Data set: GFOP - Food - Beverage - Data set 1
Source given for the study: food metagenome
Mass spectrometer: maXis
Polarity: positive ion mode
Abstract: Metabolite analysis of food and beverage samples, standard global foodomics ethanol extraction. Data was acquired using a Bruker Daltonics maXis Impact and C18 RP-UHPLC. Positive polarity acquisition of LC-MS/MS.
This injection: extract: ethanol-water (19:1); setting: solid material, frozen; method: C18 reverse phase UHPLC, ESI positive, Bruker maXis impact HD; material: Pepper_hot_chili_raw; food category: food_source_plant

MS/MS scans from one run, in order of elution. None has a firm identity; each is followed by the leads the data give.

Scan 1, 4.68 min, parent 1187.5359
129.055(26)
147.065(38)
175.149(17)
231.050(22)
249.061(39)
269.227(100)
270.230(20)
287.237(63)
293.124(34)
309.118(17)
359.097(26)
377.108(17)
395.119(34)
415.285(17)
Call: Unassigned.

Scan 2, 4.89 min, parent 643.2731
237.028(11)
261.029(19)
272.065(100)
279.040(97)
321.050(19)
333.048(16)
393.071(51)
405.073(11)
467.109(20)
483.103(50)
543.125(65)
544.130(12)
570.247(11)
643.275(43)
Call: Ion formula probably C32H44NaO12+. This ion alone may not settle the call.

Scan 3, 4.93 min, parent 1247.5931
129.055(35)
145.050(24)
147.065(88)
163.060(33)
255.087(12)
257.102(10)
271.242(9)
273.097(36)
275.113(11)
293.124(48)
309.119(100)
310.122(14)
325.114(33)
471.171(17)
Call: Tentatively C=CC(C)(CCC=C(C)CCC=C(C)CCC=C(C)COC1OC(COC2OC(C)C(O)C(O)C2O)C(OC2OC(C)C(OC3OC(CO)C(O)C(O)C3O)C(O)C2O)C(O)C1O)OC1OC(CO)C(O)C(O)C1OC1OC(CO)C(O)C(O)C1O or a related isomer (C56H94O30, [M+H]+). (p = 0.52).
Fragment ions: 129.055: C6H9O3+; 145.050: C6H9O4+; 147.065: C6H11O4+; 163.060: C6H11O5+; 255.087: C12H15O6+; 257.102: C12H17O6+; 271.242: C20H31+; 273.097: C12H17O7+; 275.113: C12H19O7+; 293.124: C12H21O8+; 309.119: C12H21O9+; 325.114: C12H21O10+; 471.171: C18H31O14+
Chance of each structure for C56H94O30 [M+H]+: C=CC(C)(CCC=C(C)CCC=C(C)CCC=C(C)COC1OC(COC2OC(C)C(O)C(O)C2O)C(O)C(OC2OC(C)C(O)C(O)C2O)C1OC1OC(CO)C(O)C(O)C1O)OC1OC(CO)C(O)C(O)C1OC1OC(CO)C(O)C(O)C1O: 30%; C=CC(C)(CCC=C(C)CCC=C(C)CCC=C(C)COC1OC(COC2OC(C)C(O)C(O)C2O)C(OC2OC(C)C(OC3OC(CO)C(O)C(O)C3O)C(O)C2O)C(O)C1O)OC1OC(CO)C(O)C(O)C1OC1OC(CO)C(O)C(O)C1O: 23%; C=CC(C)(CCC=C(C)CCC=C(C)CCC=C(C)COC1OC(COC2OC(C)C(O)C(O)C2O)C(OC2OC(C)C(O)C(O)C2O)C(O)C1O)OC1OC(CO)C(OC2OC(CO)C(O)C(O)C2O)C(O)C1OC1OC(CO)C(O)C(O)C1O: 6%; something else: 41%

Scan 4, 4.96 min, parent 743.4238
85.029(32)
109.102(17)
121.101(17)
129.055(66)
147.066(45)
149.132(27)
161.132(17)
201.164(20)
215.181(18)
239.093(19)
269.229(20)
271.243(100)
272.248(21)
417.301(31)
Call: Likely formula C38H62O14 ([M+H]+, ion C38H63O14+). (p = 0.77).
Fragment ions: 85.029: C4H5O2+; 109.102: C8H13+; 121.101: C9H13+; 129.055: C6H9O3+; 147.066: C6H11O4+; 149.132: C11H17+; 161.132: C12H17+; 201.164: C15H21+; 271.243: C20H31+; 417.301: C26H41O4+

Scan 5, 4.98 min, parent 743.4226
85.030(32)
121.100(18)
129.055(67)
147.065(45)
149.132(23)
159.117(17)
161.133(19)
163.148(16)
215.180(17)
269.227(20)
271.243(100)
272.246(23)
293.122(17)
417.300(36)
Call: Likely formula C38H62O14 ([M+H]+, ion C38H63O14+). (p = 0.77).
Fragment ions: 121.100: C9H13+; 129.055: C6H9O3+; 147.065: C6H11O4+; 149.132: C11H17+; 159.117: C12H15+; 161.133: C12H17+; 163.148: C12H19+; 215.180: C16H23+; 269.227: C20H29+; 271.243: C20H31+; 293.122: C12H21O8+; 417.300: C26H41O4+

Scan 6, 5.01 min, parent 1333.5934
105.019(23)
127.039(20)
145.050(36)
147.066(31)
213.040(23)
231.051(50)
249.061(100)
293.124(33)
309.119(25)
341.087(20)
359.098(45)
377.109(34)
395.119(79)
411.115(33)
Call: By mass alone: 147.066 C6H11O4+, 127.039 C6H7O3+, 105.019 C3H5O4+.

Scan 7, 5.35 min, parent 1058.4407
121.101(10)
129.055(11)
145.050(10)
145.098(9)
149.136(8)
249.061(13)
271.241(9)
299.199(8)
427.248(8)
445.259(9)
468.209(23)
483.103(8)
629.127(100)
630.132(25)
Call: By mass alone: 129.055 C6H9O3+.

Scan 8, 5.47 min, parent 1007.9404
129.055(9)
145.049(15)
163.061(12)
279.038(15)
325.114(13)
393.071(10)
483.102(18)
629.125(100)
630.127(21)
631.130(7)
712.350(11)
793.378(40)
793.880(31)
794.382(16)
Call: By mass alone: 129.055 C6H9O3+.

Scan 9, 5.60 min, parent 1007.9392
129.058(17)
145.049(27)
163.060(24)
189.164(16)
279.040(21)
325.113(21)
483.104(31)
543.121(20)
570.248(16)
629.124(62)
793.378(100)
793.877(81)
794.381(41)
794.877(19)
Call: By mass alone: 163.060 C6H11O5+. Often a marker: 163.060 (hexose oxonium); isomers are possible.

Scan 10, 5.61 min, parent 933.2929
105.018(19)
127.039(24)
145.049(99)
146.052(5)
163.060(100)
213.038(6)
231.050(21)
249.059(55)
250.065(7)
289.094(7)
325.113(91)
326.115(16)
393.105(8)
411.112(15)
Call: By mass alone: 127.039 C6H7O3+, 105.018 C3H5O4+.

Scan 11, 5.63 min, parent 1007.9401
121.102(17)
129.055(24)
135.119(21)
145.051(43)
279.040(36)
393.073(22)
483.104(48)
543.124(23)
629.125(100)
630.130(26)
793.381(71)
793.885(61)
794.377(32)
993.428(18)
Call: By mass alone: 129.055 C6H9O3+, 121.102 C9H13+.

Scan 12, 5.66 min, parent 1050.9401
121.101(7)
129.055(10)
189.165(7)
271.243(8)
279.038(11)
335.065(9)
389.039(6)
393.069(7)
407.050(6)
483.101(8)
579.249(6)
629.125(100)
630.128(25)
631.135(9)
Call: By mass alone: 129.055 C6H9O3+, 121.101 C9H13+.

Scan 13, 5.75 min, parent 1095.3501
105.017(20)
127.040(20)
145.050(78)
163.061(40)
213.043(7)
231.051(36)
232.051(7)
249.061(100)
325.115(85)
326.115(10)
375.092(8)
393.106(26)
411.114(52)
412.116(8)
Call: By mass alone: 145.050 C6H9O4+, 127.040 C6H7O3+.

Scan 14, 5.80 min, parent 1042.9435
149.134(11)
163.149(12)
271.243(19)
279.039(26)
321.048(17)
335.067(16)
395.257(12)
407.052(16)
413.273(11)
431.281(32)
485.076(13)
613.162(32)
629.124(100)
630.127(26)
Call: No confident match or formula.

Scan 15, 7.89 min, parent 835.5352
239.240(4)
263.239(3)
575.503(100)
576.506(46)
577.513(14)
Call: A weak lead: PI 34:2, C43H79O13P, [M+H]+. (p = 0.64).
Fragment ions: 575.503: C37H67O4+
